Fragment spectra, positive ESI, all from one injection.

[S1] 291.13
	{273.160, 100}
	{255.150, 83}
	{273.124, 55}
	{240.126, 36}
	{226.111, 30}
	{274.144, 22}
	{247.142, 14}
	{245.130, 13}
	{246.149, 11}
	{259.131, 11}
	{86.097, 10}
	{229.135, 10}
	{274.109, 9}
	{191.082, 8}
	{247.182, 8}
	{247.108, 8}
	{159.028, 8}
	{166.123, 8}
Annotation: Fragments with one fitting formula: 166.123 C10H16NO+, 86.097 C5H12N+. tR 0.7 min.

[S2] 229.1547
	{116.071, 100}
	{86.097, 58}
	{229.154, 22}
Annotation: Fragments with one fitting formula: 116.071 C5H10NO2+, 86.097 C5H12N+. Possible markers: 86.097 (leucine or isoleucine immonium). tR 2.2 min.

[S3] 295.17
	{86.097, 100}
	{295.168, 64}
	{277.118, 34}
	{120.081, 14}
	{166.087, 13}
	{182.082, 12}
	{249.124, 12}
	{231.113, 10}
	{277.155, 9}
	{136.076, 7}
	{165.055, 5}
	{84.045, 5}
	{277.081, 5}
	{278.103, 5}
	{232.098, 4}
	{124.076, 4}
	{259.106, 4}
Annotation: Fragments with one fitting formula: 120.081 C8H10N+, 86.097 C5H12N+, 84.045 C4H6NO+. Possible markers: 86.097 (leucine or isoleucine immonium). tR 2.6 min.

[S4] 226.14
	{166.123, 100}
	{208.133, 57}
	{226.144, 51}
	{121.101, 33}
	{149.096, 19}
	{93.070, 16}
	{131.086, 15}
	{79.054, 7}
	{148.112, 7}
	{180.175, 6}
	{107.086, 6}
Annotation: Not annotated. tR 4.5 min.

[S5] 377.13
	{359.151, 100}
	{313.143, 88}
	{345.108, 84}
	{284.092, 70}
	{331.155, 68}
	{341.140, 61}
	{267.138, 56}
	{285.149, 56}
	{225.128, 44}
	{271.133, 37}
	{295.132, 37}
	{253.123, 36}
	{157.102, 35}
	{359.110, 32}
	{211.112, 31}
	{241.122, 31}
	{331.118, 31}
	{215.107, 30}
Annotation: No confident match or formula. tR 4.9 min.

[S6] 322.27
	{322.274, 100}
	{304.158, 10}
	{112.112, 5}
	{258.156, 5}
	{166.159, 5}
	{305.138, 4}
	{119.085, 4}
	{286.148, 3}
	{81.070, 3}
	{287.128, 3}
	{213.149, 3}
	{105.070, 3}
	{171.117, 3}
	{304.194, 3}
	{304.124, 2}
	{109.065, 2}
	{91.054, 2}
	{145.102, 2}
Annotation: Fragments with one fitting formula: 119.085 C9H11+, 112.112 C7H14N+, 109.065 C7H9O+, 105.070 C8H9+, 91.054 C7H7+, 81.070 C6H9+. Possible markers: 91.054 (benzyl or tropylium). tR 6.4 min.

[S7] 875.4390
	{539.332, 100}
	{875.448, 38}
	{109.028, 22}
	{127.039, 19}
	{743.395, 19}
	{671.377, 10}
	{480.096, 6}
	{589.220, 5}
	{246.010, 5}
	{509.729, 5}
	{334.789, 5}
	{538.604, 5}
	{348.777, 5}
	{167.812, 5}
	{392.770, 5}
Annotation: Fragments with one fitting formula: 127.039 C6H7O3+, 109.028 C6H5O2+. tR 7.5 min.

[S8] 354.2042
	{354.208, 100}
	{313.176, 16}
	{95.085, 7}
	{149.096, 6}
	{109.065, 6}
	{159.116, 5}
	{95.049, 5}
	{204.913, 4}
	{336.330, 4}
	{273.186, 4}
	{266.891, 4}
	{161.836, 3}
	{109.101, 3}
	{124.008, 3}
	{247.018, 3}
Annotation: Fragments with one fitting formula: 159.116 C12H15+, 149.096 C10H13O+, 109.101 C8H13+, 109.065 C7H9O+, 95.085 C7H11+, 95.049 C6H7O+. tR 9.2 min.

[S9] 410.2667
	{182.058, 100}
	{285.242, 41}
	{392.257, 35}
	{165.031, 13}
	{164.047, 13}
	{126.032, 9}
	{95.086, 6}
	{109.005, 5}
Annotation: Fragments with one fitting formula: 95.086 C7H11+. tR 9.6 min.

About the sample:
Source given for the study: environmental samples
Instrument: Q Exactive
Preparation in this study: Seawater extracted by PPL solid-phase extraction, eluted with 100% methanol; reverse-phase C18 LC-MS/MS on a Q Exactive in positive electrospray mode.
Material: seawater dissolved organic matter
Method: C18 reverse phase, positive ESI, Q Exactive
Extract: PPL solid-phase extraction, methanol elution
Latitude and longitude as deposited: 34.85 N, 121.42 W
Study: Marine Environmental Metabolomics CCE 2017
